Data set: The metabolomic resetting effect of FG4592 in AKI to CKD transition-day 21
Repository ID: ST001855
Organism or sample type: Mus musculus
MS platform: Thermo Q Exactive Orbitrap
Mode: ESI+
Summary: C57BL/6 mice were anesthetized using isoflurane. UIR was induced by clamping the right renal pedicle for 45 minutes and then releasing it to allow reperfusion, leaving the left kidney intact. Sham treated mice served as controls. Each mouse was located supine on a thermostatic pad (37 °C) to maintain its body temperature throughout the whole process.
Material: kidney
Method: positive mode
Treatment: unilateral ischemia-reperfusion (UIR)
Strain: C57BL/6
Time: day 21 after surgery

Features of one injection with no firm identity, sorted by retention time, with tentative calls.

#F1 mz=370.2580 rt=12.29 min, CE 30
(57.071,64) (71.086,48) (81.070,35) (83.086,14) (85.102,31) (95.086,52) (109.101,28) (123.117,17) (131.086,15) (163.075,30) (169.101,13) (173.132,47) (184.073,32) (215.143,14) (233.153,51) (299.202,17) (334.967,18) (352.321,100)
Small ions: 173.132 C13H17+, 169.101 C13H13+, 131.086 C10H11+, 123.117 C9H15+, 109.101 C8H13+, 95.086 C7H11+, 85.102 C6H13+, 83.086 C6H11+, 81.070 C6H9+, 71.086 C5H11+. Formula: undetermined. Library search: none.

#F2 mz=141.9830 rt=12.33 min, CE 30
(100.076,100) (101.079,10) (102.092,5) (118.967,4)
Formula: undetermined. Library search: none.

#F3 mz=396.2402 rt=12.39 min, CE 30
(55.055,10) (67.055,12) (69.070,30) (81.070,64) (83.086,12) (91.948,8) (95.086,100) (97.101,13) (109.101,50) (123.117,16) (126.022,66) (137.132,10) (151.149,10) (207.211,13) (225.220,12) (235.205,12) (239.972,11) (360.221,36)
Ion C18H38NO6S+, likely [M+H]+ of C18H37NO6S; structure open. Class: Fatty Acyls.
Candidates for C18H37NO6S [M+H]+, with the chance of each: 13% O=C(CCCCCCCCC(O)CCCCCCO)NCCS(=O)(=O)O (in silico) | 3% CCCCCCCCCC(O)(CO)CCC(C)C(=O)NCCS(=O)(=O)O (in silico) | 84% something else
Peak formulas, by exact mass: 360.221 C18H34NO4S+ (2 H2O lost) | 235.205 C16H27O+ | 207.211 C15H27+ | 151.149 C11H19+ | 137.132 C10H17+ | 126.022 C2H8NO3S+ | 123.117 C9H15+ | 109.101 C8H13+ | 97.101 C7H13+ | 95.086 C7H11+ | 83.086 C6H11+ | 81.070 C6H9+ | 69.070 C5H9+ | 67.055 C5H7+ | 55.055 C4H7+

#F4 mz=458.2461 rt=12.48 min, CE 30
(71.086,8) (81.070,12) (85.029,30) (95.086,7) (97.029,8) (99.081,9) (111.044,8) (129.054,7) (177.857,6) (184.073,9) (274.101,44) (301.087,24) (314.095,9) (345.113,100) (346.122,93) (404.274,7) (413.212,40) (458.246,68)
Small ions: 111.044 C6H7O2+, 99.081 C6H11O+, 97.029 C5H5O2+, 95.086 C7H11+, 85.029 C4H5O2+, 81.070 C6H9+, 71.086 C5H11+. Formula: undetermined. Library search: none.

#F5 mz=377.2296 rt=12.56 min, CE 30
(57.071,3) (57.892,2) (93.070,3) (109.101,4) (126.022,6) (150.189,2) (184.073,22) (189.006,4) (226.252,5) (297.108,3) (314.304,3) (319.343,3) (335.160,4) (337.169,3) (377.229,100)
Small ions: 109.101 C8H13+, 93.070 C7H9+, 57.071 C4H9+. Formula: undetermined. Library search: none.

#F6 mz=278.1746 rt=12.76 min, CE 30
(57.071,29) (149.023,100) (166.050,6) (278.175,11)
Best ion formula, uncertain: C16H24NO3+.
Peak formulas, by exact mass: 278.175 C16H24NO3+ precursor | 166.050 C8H8NO3+ | 149.023 C8H5O3+ | 57.071 C4H9+

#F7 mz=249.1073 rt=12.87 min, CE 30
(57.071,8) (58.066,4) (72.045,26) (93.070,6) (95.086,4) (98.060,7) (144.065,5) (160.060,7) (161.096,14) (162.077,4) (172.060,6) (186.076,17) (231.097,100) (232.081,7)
Ion C9H17N2O6+, likely [M+H]+ of C9H16N2O6; structure open.
Peak formulas, by exact mass: 231.097 C9H15N2O5+ (H2O lost) | 186.076 C8H12NO4+ (CH5NO2 lost) | 172.060 C7H10NO4+ (C2H7NO2 lost) | 162.077 C6H12NO4+ (C3H5NO2 lost) | 160.060 C6H10NO4+ (C3H7NO2 lost) | 144.065 C6H10NO3+ | 98.060 C5H8NO+ | 95.086 C7H11+ | 93.070 C7H9+ | 72.045 C3H6NO+ | 58.066 C3H8N+ | 57.071 C4H9+

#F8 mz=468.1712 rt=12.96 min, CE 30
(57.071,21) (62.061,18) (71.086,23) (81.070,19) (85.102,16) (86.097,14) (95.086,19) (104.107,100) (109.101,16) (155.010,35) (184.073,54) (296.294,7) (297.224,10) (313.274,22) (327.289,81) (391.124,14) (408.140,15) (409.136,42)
Small ions: 109.101 C8H13+, 104.107 C5H14NO+, 95.086 C7H11+, 86.097 C5H12N+, 85.102 C6H13+, 81.070 C6H9+, 71.086 C5H11+, 62.061 C2H8NO+. Formula: undetermined. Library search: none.

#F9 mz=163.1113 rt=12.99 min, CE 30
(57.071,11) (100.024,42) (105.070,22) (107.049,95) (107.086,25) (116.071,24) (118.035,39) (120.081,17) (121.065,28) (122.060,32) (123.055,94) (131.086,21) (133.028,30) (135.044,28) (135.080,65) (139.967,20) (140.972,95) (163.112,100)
Mass differences fit C2H4 to 135.080, C4H8 to 107.049. Small ions: 135.080 C9H11O+, 131.086 C10H11+, 121.065 C8H9O+, 120.081 C8H10N+, 107.086 C8H11+, 107.049 C7H7O+, 105.070 C8H9+. Formula: undetermined. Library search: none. The spectrum may be mixed.

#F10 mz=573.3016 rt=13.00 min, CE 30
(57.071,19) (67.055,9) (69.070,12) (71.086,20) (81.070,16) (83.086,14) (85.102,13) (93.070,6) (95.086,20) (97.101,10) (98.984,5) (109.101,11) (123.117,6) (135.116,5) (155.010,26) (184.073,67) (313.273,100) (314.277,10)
Formula candidates: C25H50O12P+ 0.76. If right, neutral C25H49O12P, [M+H]+. Under C25H50O12P+: fragments: 313.273 C19H37O3+, 155.010 C3H8O5P+, 135.116 C10H15+, 123.117 C9H15+, 109.101 C8H13+, 98.984 H4O4P+, 97.101 C7H13+, 95.086 C7H11+, 93.070 C7H9+, 85.102 C6H13+, 83.086 C6H11+, 81.070 C6H9+, 71.086 C5H11+, 69.070 C5H9+, 67.055 C5H7+, 57.071 C4H9+. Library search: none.

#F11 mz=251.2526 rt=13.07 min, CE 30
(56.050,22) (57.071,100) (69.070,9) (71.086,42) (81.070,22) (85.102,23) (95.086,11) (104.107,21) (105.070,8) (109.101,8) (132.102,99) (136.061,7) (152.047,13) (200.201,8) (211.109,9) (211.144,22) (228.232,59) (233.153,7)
Formula: undetermined. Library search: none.

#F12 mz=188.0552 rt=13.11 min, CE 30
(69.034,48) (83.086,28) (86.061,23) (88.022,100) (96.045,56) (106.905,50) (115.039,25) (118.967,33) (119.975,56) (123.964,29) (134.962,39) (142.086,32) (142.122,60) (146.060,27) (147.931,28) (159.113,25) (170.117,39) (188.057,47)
Best ion formula, uncertain: C7H10NO5+. This spectrum alone may not be enough to confirm it. Much of the strong signal is not assigned to this ion.

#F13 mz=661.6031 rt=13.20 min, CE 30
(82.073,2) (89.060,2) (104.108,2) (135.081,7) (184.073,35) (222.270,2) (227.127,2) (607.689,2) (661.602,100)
Small ions: 135.081 C9H11O+, 104.108 C5H14NO+, 89.060 C4H9O2+. Formula: undetermined. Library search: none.

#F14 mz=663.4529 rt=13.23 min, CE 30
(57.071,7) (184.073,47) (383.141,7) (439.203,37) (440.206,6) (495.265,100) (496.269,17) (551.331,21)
Formula candidates: C42H64O4P+ 0.62. If right, neutral C42H63O4P, [M+H]+. Under C42H64O4P+: peaks explained: 551.331 C34H48O4P+, 495.265 C30H40O4P+, 439.203 C26H32O4P+, 383.141 C22H24O4P+, 57.071 C4H9+. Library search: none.

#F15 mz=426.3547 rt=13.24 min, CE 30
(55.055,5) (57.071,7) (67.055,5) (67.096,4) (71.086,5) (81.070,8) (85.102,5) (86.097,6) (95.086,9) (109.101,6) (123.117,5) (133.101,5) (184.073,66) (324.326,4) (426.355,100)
Small ions: 133.101 C10H13+, 123.117 C9H15+, 109.101 C8H13+, 95.086 C7H11+, 86.097 C5H12N+, 85.102 C6H13+, 81.070 C6H9+, 71.086 C5H11+, 67.055 C5H7+. Formula candidates: C23H49NNaO4+ 0.10. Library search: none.
